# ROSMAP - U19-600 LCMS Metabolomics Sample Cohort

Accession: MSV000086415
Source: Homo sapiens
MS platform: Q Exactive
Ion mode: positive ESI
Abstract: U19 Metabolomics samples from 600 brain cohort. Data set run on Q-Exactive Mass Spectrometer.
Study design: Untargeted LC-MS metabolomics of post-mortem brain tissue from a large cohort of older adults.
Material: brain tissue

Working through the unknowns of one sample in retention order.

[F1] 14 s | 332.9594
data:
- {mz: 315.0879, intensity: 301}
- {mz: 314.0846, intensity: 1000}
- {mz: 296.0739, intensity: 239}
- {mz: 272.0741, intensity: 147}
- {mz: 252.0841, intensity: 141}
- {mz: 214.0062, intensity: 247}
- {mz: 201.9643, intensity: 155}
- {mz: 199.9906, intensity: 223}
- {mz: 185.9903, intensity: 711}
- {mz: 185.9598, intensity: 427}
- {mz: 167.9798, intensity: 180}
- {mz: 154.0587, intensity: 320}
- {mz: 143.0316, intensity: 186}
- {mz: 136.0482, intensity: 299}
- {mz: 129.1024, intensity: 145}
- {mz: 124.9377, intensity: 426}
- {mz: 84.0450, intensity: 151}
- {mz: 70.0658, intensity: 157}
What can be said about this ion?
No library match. Formula: undetermined. Small ions: 129.1024 C6H13N2O+, 84.0450 C4H6NO+.

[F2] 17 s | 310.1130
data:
- {mz: 293.1060, intensity: 145}
- {mz: 292.1026, intensity: 859, ann: "C11H18NO8+ (H2O lost)"}
- {mz: 274.0921, intensity: 1000, ann: "C11H16NO7+ (2 H2O lost)"}
- {mz: 232.0816, intensity: 164, ann: "C9H14NO6+ (C2H6O3 lost)"}
- {mz: 226.0710, intensity: 467, ann: "C10H12NO5+ (CH8O4 lost)"}
- {mz: 208.0605, intensity: 166, ann: "C10H10NO4+"}
- {mz: 197.0445, intensity: 327, ann: "C9H9O5+"}
- {mz: 196.0604, intensity: 161, ann: "C9H10NO4+"}
- {mz: 179.0340, intensity: 216, ann: "C9H7O4+"}
- {mz: 167.0340, intensity: 490, ann: "C8H7O4+"}
- {mz: 151.0390, intensity: 184, ann: "C8H7O3+"}
- {mz: 148.0605, intensity: 285, ann: "C5H10NO4+"}
- {mz: 130.0500, intensity: 365, ann: "C5H8NO3+"}
- {mz: 121.0287, intensity: 711, ann: "C7H5O2+"}
- {mz: 112.0396, intensity: 189, ann: "C5H6NO2+"}
- {mz: 97.0289, intensity: 280, ann: "C5H5O2+"}
- {mz: 84.0450, intensity: 249, ann: "C4H6NO+"}
- {mz: 60.0452, intensity: 194, ann: "C2H6NO+"}
Best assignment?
Tentatively N-acetylneuraminate, CC(=O)NC1C(O)CC(O)(C(=O)O)OC1C(O)C(O)CO (C11H19NO9, [M+H]+). Likely class: Organooxygen compounds. Confidence 0.63.
Ranked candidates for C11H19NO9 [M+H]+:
- N-acetylneuraminate, CC(=O)NC1C(O)CC(O)(C(=O)O)OC1C(O)C(O)CO: 0.63
- Aceneuramic acid, CC(=O)NC(C(O)CC(=O)C(=O)O)C(O)C(O)C(O)CO: 0.08
- CC(=O)NC(C(O)C(O)CO)C1OC(O)(C(=O)O)CC1O: 0.04
- CC(=O)NC1C(O)CC2(OC1C(O)C(O)CO)OC2(O)O: 0.03
- other: 0.22

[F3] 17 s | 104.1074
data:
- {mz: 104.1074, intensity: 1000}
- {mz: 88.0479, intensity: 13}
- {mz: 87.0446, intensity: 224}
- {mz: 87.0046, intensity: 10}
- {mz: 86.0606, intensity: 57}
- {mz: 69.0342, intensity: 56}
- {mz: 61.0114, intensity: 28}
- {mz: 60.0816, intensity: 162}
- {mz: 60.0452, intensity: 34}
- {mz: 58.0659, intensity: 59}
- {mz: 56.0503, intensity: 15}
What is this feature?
The ion is C5H14NO+.

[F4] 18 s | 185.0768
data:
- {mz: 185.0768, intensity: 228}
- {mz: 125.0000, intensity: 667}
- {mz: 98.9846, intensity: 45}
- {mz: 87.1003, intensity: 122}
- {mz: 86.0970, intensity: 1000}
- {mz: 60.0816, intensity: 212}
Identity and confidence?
C5H15NO4P, seen as [M]+; assigned to Phosphocholine, C[N+](C)(C)CCOP(=O)([O-])O. The selected precursor is its M+1 isotope peak. Confidence 0.90.

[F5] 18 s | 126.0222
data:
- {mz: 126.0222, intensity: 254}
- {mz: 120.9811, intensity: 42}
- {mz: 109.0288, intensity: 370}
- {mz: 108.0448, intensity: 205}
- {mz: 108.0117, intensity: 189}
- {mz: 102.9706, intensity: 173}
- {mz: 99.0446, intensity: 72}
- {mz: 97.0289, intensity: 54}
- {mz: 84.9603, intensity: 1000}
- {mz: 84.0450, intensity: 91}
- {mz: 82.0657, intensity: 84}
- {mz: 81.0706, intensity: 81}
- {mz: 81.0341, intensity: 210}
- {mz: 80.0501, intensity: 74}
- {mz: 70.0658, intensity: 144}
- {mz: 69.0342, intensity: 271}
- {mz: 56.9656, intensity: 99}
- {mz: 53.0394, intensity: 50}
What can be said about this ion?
Tentative composition C2H8NO3S+. Some main peaks are unassigned, so the spectrum may be mixed.

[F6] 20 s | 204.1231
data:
- {mz: 204.1232, intensity: 329, ann: "C9H18NO4+ (precursor)"}
- {mz: 188.0377, intensity: 197}
- {mz: 158.1176, intensity: 293, ann: "C8H16NO2+ (CH2O2 lost)"}
- {mz: 146.9817, intensity: 373}
- {mz: 144.0655, intensity: 135, ann: "C6H10NO3+ (C3H8O lost)"}
- {mz: 142.0321, intensity: 311}
- {mz: 138.0550, intensity: 234, ann: "C7H8NO2+ (C2H10O2 lost)"}
- {mz: 116.0168, intensity: 173}
- {mz: 102.0554, intensity: 669, ann: "C4H8NO2+"}
- {mz: 102.0376, intensity: 1000}
- {mz: 97.0289, intensity: 144, ann: "C5H5O2+"}
- {mz: 88.0399, intensity: 189, ann: "C3H6NO2+"}
- {mz: 86.0970, intensity: 173, ann: "C5H12N+"}
- {mz: 85.0290, intensity: 687, ann: "C4H5O2+"}
- {mz: 85.0113, intensity: 299}
- {mz: 84.0813, intensity: 203, ann: "C5H10N+"}
- {mz: 84.0450, intensity: 330, ann: "C4H6NO+"}
- {mz: 60.0452, intensity: 313, ann: "C2H6NO+"}
Identity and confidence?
The ion is C9H18NO4+. A better scan would help confirm this. Confidence 0.97.

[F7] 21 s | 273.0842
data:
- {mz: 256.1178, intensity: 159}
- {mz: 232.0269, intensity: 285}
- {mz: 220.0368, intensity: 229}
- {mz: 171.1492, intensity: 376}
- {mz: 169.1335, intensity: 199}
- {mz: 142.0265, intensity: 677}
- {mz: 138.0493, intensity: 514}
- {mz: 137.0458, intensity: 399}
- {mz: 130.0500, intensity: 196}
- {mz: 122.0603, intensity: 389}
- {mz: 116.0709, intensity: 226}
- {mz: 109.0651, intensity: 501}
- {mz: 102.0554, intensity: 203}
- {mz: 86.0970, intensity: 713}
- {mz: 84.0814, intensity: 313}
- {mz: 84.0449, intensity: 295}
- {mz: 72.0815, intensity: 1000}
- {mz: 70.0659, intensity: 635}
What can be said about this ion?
Tentative composition C10H9N8O2+. The call may need more than this one scan. Some main peaks are unassigned, so the spectrum may be mixed.

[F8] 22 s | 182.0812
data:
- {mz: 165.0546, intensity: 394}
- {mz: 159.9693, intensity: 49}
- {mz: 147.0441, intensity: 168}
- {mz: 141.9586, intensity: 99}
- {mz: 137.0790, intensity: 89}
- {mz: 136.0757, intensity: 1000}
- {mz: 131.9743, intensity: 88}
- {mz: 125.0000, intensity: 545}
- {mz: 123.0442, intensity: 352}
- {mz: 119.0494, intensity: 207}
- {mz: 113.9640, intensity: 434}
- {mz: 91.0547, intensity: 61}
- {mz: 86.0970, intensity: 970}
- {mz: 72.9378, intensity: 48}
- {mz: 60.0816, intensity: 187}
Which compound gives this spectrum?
[M+H]+ of C9H11NO3, probably Tyrosine, NC(Cc1ccc(O)cc1)C(=O)O.

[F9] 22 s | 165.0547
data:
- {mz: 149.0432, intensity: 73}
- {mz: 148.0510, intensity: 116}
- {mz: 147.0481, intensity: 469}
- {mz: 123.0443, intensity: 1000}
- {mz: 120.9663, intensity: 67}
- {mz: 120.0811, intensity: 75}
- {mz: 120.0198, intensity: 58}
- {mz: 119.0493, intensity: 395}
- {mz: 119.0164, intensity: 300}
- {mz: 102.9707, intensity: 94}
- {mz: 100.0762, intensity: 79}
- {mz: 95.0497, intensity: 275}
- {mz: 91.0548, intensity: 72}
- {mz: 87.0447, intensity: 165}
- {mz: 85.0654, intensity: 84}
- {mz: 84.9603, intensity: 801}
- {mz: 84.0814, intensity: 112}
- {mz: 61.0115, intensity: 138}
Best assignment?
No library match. Formula: undetermined. Mass differences fit C2H2O to 123.0443, CH2O2 to 119.0493. Small ions: 123.0443 C7H7O2+, 100.0762 C5H10NO+, 95.0497 C6H7O+, 91.0548 C7H7+, 87.0447 C4H7O2+, 85.0654 C5H9O+.

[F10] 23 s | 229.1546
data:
- {mz: 229.1546, intensity: 1000, ann: "C11H21N2O3+ (precursor)"}
- {mz: 194.0811, intensity: 8}
- {mz: 170.0812, intensity: 13, ann: "C8H12NO3+ (C3H9N lost)"}
- {mz: 161.9610, intensity: 8}
- {mz: 143.0900, intensity: 11}
- {mz: 142.0863, intensity: 142, ann: "C7H12NO2+ (C4H9NO lost)"}
- {mz: 128.9508, intensity: 11}
- {mz: 124.0758, intensity: 14, ann: "C7H10NO+"}
- {mz: 114.0553, intensity: 11, ann: "C5H8NO2+"}
- {mz: 113.9640, intensity: 18}
- {mz: 98.0605, intensity: 14, ann: "C5H8NO+"}
- {mz: 97.0289, intensity: 9, ann: "C5H5O2+"}
- {mz: 96.0448, intensity: 7, ann: "C5H6NO+"}
- {mz: 86.0970, intensity: 15, ann: "C5H12N+"}
- {mz: 86.0606, intensity: 12, ann: "C4H8NO+"}
- {mz: 70.0658, intensity: 81, ann: "C4H8N+ pyrrolinium (proline/pyrrolidine immonium)"}
- {mz: 60.0816, intensity: 36, ann: "C3H10N+ protonated trimethylamine"}
- {mz: 58.0659, intensity: 13, ann: "C3H8N+"}
Best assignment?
[M]+ of C11H21N2O3, probably Tmap, CC(C(=O)N1CCCC1C(=O)[O-])[N+](C)(C)C. Confidence 0.79.
Ranked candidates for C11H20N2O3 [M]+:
- Tmap, CC(C(=O)N1CCCC1C(=O)[O-])[N+](C)(C)C: 0.79
- other: 0.21

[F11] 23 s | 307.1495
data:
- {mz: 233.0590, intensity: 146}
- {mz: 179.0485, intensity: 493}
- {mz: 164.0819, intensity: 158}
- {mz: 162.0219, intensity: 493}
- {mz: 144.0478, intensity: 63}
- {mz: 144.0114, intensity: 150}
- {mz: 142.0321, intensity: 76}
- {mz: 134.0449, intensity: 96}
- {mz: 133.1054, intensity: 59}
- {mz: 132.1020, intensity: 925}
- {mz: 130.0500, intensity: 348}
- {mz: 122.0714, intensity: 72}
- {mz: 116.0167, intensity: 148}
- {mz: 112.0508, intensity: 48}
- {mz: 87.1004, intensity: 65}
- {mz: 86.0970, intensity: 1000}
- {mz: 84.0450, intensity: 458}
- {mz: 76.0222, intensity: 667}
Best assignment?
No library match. Formula: undetermined. Small ions: 164.0819 C8H10N3O+, 132.1020 C6H14NO2+, 130.0500 C5H8NO3+, 122.0714 C6H8N3+, 86.0970 C5H12N+, 84.0450 C4H6NO+.

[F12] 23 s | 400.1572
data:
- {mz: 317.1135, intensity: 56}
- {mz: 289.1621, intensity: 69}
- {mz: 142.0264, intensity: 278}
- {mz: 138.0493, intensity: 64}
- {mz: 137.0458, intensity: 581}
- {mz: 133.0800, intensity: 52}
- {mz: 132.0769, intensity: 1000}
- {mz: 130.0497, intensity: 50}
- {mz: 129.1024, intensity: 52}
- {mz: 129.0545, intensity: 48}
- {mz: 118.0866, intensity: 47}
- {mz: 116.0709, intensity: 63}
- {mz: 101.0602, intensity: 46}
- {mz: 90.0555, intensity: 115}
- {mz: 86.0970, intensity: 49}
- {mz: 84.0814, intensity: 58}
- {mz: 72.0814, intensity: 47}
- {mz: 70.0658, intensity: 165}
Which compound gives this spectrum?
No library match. Formula: undetermined. Small ions: 137.0458 C5H5N4O+, 129.1024 C6H13N2O+, 116.0709 C5H10NO2+, 90.0555 C3H8NO2+, 84.0814 C5H10N+.

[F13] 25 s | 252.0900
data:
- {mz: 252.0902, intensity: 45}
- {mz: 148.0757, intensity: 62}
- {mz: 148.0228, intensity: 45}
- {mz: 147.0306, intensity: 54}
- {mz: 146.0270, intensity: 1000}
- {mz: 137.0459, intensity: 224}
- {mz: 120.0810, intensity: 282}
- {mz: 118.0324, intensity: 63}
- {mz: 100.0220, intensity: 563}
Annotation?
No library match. Ranked ion formulas (unconfirmed): C9H18NO5S+ (score 0.74, explains 60%). If right, neutral C9H17NO5S, [M+H]+. Under C9H18NO5S+: assigned ions: 148.0757 C9H10NO+, 148.0228 C8H6NS+, 146.0270 C5H8NO2S+, 120.0810 C8H10N+, 118.0324 C4H8NOS+, 100.0220 C4H6NS+.

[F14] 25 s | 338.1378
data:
- {mz: 320.1274, intensity: 190, ann: "C12H22N3O5S+ (H2O lost)"}
- {mz: 251.1055, intensity: 153}
- {mz: 209.1031, intensity: 223, ann: "C8H17O6+"}
- {mz: 208.0719, intensity: 116, ann: "C9H10N3O3+"}
- {mz: 189.0869, intensity: 634, ann: "C7H13N2O4+"}
- {mz: 164.0085, intensity: 126}
- {mz: 161.0921, intensity: 723, ann: "C6H13N2O3+"}
- {mz: 150.0584, intensity: 744, ann: "C5H12NO2S+"}
- {mz: 143.0815, intensity: 839, ann: "C6H11N2O2+"}
- {mz: 133.0318, intensity: 217, ann: "C5H9O2S+"}
- {mz: 120.9665, intensity: 108}
- {mz: 116.0709, intensity: 1000, ann: "C5H10NO2+"}
- {mz: 110.0717, intensity: 140, ann: "C5H8N3+"}
- {mz: 104.0533, intensity: 313, ann: "C4H10NS+"}
- {mz: 98.0605, intensity: 295, ann: "C5H8NO+"}
- {mz: 84.0450, intensity: 103, ann: "C4H6NO+"}
- {mz: 74.0608, intensity: 170, ann: "C3H8NO+"}
- {mz: 60.0451, intensity: 211, ann: "C2H6NO+"}
What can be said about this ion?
[M+H]+ of C12H23N3O6S; a weak lead is Ser-Thr-Met, CSCCC(NC(=O)C(NC(=O)C(N)CO)C(C)O)C(=O)O or something close to it. Likely class: Carboxylic acids and derivatives. Confidence 0.52.
Ranked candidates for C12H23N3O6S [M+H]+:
- Ser-Thr-Met, CSCCC(NC(=O)C(NC(=O)C(N)CO)C(C)O)C(=O)O: 0.41
- other: 0.59

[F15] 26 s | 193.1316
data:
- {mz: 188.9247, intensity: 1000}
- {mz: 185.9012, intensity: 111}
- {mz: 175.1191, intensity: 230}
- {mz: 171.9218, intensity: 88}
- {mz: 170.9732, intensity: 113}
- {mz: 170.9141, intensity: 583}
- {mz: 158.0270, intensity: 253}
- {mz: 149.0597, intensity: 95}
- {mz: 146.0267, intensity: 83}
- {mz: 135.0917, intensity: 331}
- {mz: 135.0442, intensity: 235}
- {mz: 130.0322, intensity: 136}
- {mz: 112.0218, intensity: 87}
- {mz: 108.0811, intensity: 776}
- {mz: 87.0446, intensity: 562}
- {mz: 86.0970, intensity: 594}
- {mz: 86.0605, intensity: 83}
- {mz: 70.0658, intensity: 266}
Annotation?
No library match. Formula: undetermined. Small ions: 135.0917 C8H11N2+, 86.0970 C5H12N+, 86.0605 C4H8NO+.

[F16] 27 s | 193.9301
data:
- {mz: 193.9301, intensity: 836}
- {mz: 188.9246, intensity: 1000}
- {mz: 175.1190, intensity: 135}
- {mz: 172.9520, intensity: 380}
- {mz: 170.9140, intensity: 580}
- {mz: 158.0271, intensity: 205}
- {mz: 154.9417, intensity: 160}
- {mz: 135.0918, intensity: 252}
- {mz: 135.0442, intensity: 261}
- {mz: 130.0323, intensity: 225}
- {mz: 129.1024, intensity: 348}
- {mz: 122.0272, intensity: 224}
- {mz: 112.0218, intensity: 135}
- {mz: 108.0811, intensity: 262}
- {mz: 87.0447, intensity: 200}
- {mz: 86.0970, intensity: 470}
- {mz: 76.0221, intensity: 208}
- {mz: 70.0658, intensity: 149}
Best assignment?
Reads as iron adduct ion (FeC3H5NO3Cl+). A better scan would help confirm this. Confidence 0.90.

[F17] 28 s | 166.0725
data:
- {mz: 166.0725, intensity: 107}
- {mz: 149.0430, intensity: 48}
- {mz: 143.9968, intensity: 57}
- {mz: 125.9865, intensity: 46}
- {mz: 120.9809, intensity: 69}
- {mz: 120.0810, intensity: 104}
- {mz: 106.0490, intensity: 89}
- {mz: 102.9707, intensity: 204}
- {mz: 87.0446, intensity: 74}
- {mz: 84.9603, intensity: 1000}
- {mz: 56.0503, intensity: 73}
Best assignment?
Tentative composition C6H8N5O+. The call may need more than this one scan. Some main peaks are unassigned, so the spectrum may be mixed.

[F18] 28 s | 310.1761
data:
- {mz: 310.1761, intensity: 403, ann: "C15H24N3O4+ (precursor)"}
- {mz: 292.1024, intensity: 144}
- {mz: 292.0479, intensity: 74}
- {mz: 274.0915, intensity: 83}
- {mz: 247.1070, intensity: 65}
- {mz: 226.0710, intensity: 68}
- {mz: 214.1271, intensity: 117}
- {mz: 213.1234, intensity: 1000, ann: "C10H17N2O3+ (C5H7NO lost)"}
- {mz: 195.1129, intensity: 133, ann: "C10H15N2O2+"}
- {mz: 190.0168, intensity: 53}
- {mz: 182.0811, intensity: 93, ann: "C9H12NO3+"}
- {mz: 148.0601, intensity: 62, ann: "C5H10NO4+"}
- {mz: 136.0758, intensity: 206, ann: "C8H10NO+"}
- {mz: 126.0551, intensity: 229, ann: "C6H8NO2+"}
- {mz: 116.0709, intensity: 228, ann: "C5H10NO2+"}
- {mz: 98.0605, intensity: 240, ann: "C5H8NO+"}
- {mz: 84.0450, intensity: 67, ann: "C4H6NO+"}
- {mz: 70.0658, intensity: 900, ann: "C4H8N+"}
Identity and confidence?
Likely Pro-Pro-Pro, O=C(O)C1CCCN1C(=O)C1CCCN1C(=O)C1CCCN1 or a close isomer (C15H23N3O4, [M+H]+). Likely class: Polypeptides. Confidence 0.71.
Ranked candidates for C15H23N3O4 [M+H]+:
- Pro-Pro-Pro, O=C(O)C1CCCN1C(=O)C1CCCN1C(=O)C1CCCN1: 0.71
- other: 0.29

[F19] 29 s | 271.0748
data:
- {mz: 271.0745, intensity: 484, ann: "C11H15N2O4S+ (precursor)"}
- {mz: 237.0866, intensity: 91, ann: "C11H13N2O4+ (H2S lost)"}
- {mz: 227.0849, intensity: 133, ann: "C10H15N2O2S+ (CO2 lost)"}
- {mz: 219.0763, intensity: 179, ann: "C11H11N2O3+ (H4OS lost)"}
- {mz: 217.9743, intensity: 121}
- {mz: 203.9953, intensity: 157}
- {mz: 176.0945, intensity: 266, ann: "C10H12N2O+•"}
- {mz: 157.9899, intensity: 254}
- {mz: 155.0815, intensity: 117, ann: "C7H11N2O2+"}
- {mz: 153.0741, intensity: 93}
- {mz: 152.0706, intensity: 1000, ann: "C8H10NO2+"}
- {mz: 150.0549, intensity: 182, ann: "C8H8NO2+"}
- {mz: 149.0709, intensity: 59, ann: "C8H9N2O+"}
- {mz: 134.0600, intensity: 167, ann: "C8H8NO+"}
- {mz: 127.0867, intensity: 270, ann: "C6H11N2O+"}
- {mz: 86.0970, intensity: 76, ann: "C5H12N+"}
- {mz: 84.0814, intensity: 79, ann: "C5H10N+"}
- {mz: 70.0658, intensity: 244, ann: "C4H8N+"}
Annotation?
C11H15N2O4S+; most likely C11H14N2O4S as [M+H]+. No structure assigned. Confidence 0.76.
Ranked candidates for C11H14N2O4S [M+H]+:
- Cc1ncc(CO)c(C2NC(C(=O)O)CS2)c1O: 0.23
- Cc1ncc(CO)c(C=NC(CS)C(=O)O)c1O (in silico): 0.04
- other: 0.73

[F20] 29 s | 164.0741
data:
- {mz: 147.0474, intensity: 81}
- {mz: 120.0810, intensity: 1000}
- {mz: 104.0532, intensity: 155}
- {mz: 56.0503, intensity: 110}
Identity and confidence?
The ion is C6H14NO2S+.

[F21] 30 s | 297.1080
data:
- {mz: 297.1077, intensity: 60, ann: "C13H17N2O6+ (precursor)"}
- {mz: 280.1179, intensity: 394}
- {mz: 262.1071, intensity: 145}
- {mz: 262.0706, intensity: 78}
- {mz: 251.1026, intensity: 189, ann: "C12H15N2O4+ (CH2O2 lost)"}
- {mz: 237.0869, intensity: 72, ann: "C11H13N2O4+ (C2H4O2 lost)"}
- {mz: 234.1125, intensity: 287}
- {mz: 216.0656, intensity: 99, ann: "C12H10NO3+ (CH7NO3 lost)"}
- {mz: 182.0812, intensity: 358, ann: "C9H12NO3+"}
- {mz: 166.0724, intensity: 1000, ann: "C5H12NO5+"}
- {mz: 165.0545, intensity: 221, ann: "C9H9O3+"}
- {mz: 136.0757, intensity: 312, ann: "C8H10NO+"}
- {mz: 132.0810, intensity: 83, ann: "C9H10N+"}
- {mz: 131.0578, intensity: 59}
- {mz: 123.0444, intensity: 58, ann: "C7H7O2+"}
- {mz: 120.0811, intensity: 131, ann: "C8H10N+"}
- {mz: 88.0398, intensity: 152, ann: "C3H6NO2+"}
- {mz: 85.0402, intensity: 123, ann: "C3H5N2O+"}
Which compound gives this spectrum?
[M+H]+ of C13H16N2O6; a weak lead is Aspartyltyrosine, NC(CC(=O)O)C(=O)NC(Cc1ccc(O)cc1)C(=O)O or something close to it. Likely class: Carboxylic acids and derivatives. Confidence 0.60.
Ranked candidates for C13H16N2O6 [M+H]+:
- Aspartyltyrosine, NC(CC(=O)O)C(=O)NC(Cc1ccc(O)cc1)C(=O)O: 0.60
- NC(CC(=O)NC(Cc1ccc(O)cc1)C(=O)O)C(=O)O: 0.08
- other: 0.32

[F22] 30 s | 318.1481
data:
- {mz: 271.9771, intensity: 143}
- {mz: 229.1004, intensity: 140, ann: "C10H17N2O2S+ (C3H7NO2 lost)"}
- {mz: 221.0953, intensity: 144, ann: "C8H17N2O3S+ (C5H7NO lost)"}
- {mz: 201.1055, intensity: 301, ann: "C9H17N2OS+"}
- {mz: 197.1286, intensity: 84, ann: "C10H17N2O2+"}
- {mz: 157.1336, intensity: 247, ann: "C8H17N2O+"}
- {mz: 153.1022, intensity: 511, ann: "C8H13N2O+"}
- {mz: 148.0603, intensity: 181, ann: "C5H10NO4+"}
- {mz: 144.0655, intensity: 140, ann: "C6H10NO3+"}
- {mz: 143.1179, intensity: 128, ann: "C7H15N2O+"}
- {mz: 141.0548, intensity: 112, ann: "C7H9O3+"}
- {mz: 130.0500, intensity: 107, ann: "C5H8NO3+"}
- {mz: 120.0810, intensity: 333, ann: "C8H10N+"}
- {mz: 104.0532, intensity: 146, ann: "C4H10NS+"}
- {mz: 102.0554, intensity: 369, ann: "C4H8NO2+"}
- {mz: 99.0445, intensity: 286, ann: "C5H7O2+"}
- {mz: 86.0970, intensity: 572, ann: "C5H12N+"}
- {mz: 70.0658, intensity: 1000, ann: "C4H8N+"}
Annotation?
[M+H]+ of C13H23N3O4S; a weak lead is Pro-Met-Ala, CSCCC(NC(=O)C1CCCN1)C(=O)NC(C)C(=O)O or something close to it. Likely class: Carboxylic acids and derivatives. Confidence 0.61.
Ranked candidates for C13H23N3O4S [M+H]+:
- Pro-Met-Ala, CSCCC(NC(=O)C1CCCN1)C(=O)NC(C)C(=O)O: 0.61
- other: 0.39

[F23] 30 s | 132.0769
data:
- {mz: 132.0768, intensity: 632, ann: "C4H10N3O2+ (precursor)"}
- {mz: 113.9639, intensity: 51}
- {mz: 104.0579, intensity: 113}
- {mz: 103.0546, intensity: 212}
- {mz: 90.0555, intensity: 1000, ann: "C3H8NO2+ (CH2N2 lost)"}
- {mz: 88.0398, intensity: 347, ann: "C3H6NO2+ (CH4N2 lost)"}
- {mz: 87.1003, intensity: 46}
- {mz: 86.0970, intensity: 649}
- {mz: 74.0243, intensity: 488, ann: "C2H4NO2+ (C2H6N2 lost)"}
- {mz: 72.9378, intensity: 72}
Which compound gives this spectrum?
[M+H]+ of C4H9N3O2, probably Creatine, CN(CC(=O)O)C(=N)N. Confidence 0.85.
Ranked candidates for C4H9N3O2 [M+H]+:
- Creatine, CN(CC(=O)O)C(=N)N: 0.85
- other: 0.15

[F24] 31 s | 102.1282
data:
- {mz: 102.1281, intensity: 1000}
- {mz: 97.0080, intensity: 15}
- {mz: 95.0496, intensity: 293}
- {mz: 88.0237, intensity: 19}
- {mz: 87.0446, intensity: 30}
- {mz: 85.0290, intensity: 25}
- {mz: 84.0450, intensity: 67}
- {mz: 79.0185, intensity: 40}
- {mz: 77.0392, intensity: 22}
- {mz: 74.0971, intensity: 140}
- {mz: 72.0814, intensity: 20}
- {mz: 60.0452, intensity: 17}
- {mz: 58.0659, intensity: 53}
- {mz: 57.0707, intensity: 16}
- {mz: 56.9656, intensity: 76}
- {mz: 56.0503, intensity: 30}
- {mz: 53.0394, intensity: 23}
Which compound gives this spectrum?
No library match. Formula: undetermined. Mass differences fit C2H4 to 74.0971.

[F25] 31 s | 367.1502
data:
- {mz: 332.1123, intensity: 144}
- {mz: 247.1081, intensity: 279, ann: "C13H15N2O3+"}
- {mz: 239.1023, intensity: 182, ann: "C11H15N2O4+"}
- {mz: 230.0997, intensity: 115}
- {mz: 230.0814, intensity: 528, ann: "C13H12NO3+"}
- {mz: 229.0971, intensity: 382, ann: "C13H13N2O2+"}
- {mz: 222.0435, intensity: 137}
- {mz: 207.1132, intensity: 124, ann: "C11H15N2O2+"}
- {mz: 202.0862, intensity: 262, ann: "C12H12NO2+"}
- {mz: 188.0706, intensity: 354, ann: "C11H10NO2+"}
- {mz: 184.0756, intensity: 266, ann: "C12H10NO+"}
- {mz: 170.0598, intensity: 155, ann: "C11H8NO+"}
- {mz: 166.0862, intensity: 708, ann: "C9H12NO2+"}
- {mz: 156.0809, intensity: 260, ann: "C11H10N+"}
- {mz: 144.0808, intensity: 306, ann: "C10H10N+"}
- {mz: 136.0757, intensity: 1000, ann: "C8H10NO+"}
- {mz: 120.0810, intensity: 970, ann: "C8H10N+"}
- {mz: 84.0450, intensity: 169, ann: "C4H6NO+"}
Best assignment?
C17H23N2O7+; most likely C17H22N2O7 as [M+H]+. No structure assigned. Confidence 0.78.
Ranked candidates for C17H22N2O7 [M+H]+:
- Tryptophan 2-C-mannoside, NC(Cc1c(C2OC(CO)C(O)C(O)C2O)[nH]c2ccccc12)C(=O)O: 0.28
- 1-beta-D-Glucopyranosyl-L-tryptophan, NC(Cc1cn(C2OC(CO)C(O)C(O)C2O)c2ccccc12)C(=O)O: 0.07
- other: 0.65
